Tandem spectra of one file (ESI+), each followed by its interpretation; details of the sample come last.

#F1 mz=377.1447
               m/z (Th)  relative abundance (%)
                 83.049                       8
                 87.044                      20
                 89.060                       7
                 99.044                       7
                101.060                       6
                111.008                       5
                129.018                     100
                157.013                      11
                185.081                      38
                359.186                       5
Ion C16H25O10+, likely [M+H]+ of C16H24O10; structure open. Likely class: Carboxylic acids and derivatives. Confidence 0.86. tR 7.0 min.
Fragment ions: m/z 185.081 C9H13O4+; m/z 157.013 C6H5O5+; m/z 129.018 C5H5O4+; m/z 111.008 C5H3O3+; m/z 101.060 C5H9O2+; m/z 99.044 C5H7O2+; m/z 89.060 C4H9O2+; m/z 87.044 C4H7O2+; m/z 83.049 C5H7O+

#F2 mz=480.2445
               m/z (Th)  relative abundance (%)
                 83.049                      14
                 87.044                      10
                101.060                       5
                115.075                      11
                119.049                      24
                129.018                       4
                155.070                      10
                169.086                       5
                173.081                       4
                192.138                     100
The ion is C21H38NO11+. A better scan would help confirm this. Confidence 0.98. tR 8.0 min.
Fragment ions: m/z 192.138 C12H18NO+; m/z 173.081 C8H13O4+; m/z 169.086 C9H13O3+; m/z 155.070 C8H11O3+; m/z 129.018 C5H5O4+; m/z 119.049 C8H7O+; m/z 115.075 C6H11O2+; m/z 101.060 C5H9O2+; m/z 87.044 C4H7O2+; m/z 83.049 C5H7O+

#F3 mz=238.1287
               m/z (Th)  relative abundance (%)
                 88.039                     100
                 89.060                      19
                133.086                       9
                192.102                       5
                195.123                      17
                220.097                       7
Likely 2-[2-[2-(2-hydroxyethoxy)ethoxy]ethoxy]ethyl carbamate, NC(=O)OCCOCCOCCOCCO (C9H19NO6, [M+H]+). Likely class: Carboxylic acids and derivatives. Confidence 0.74. tR 2.3 min.
Possible structures for C9H19NO6 [M+H]+ (probability): 2-[2-[2-(2-hydroxyethoxy)ethoxy]ethoxy]ethyl carbamate, NC(=O)OCCOCCOCCOCCO: 0.74; none of these: 0.26
Fragment ions: m/z 195.123 C8H19O5+ (loss of HNCO); m/z 133.086 C6H13O3+ from *CCOCCOCCO; m/z 89.060 C4H9O2+ from *CCOCCO; m/z 88.039 C3H6NO2+

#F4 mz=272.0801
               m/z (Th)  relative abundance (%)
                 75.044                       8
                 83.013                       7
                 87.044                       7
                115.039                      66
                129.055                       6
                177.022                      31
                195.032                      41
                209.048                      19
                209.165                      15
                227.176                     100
Ion C8H18NO7S+, likely [M+NH4]+ of C8H14O7S; structure open. Confidence 0.78. tR 2.5 min.
Fragment ions: m/z 209.048 C7H13O5S+ (loss of CH5NO2); m/z 195.032 C6H11O5S+ (loss of C2H7NO2); m/z 177.022 C6H9O4S+ (loss of C2H9NO3); m/z 129.055 C6H9O3+; m/z 115.039 C5H7O3+; m/z 87.044 C4H7O2+; m/z 83.013 C4H3O2+; m/z 75.044 C3H7O2+

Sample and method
Source given for the study: environmental samples
MS platform: Q Exactive
Study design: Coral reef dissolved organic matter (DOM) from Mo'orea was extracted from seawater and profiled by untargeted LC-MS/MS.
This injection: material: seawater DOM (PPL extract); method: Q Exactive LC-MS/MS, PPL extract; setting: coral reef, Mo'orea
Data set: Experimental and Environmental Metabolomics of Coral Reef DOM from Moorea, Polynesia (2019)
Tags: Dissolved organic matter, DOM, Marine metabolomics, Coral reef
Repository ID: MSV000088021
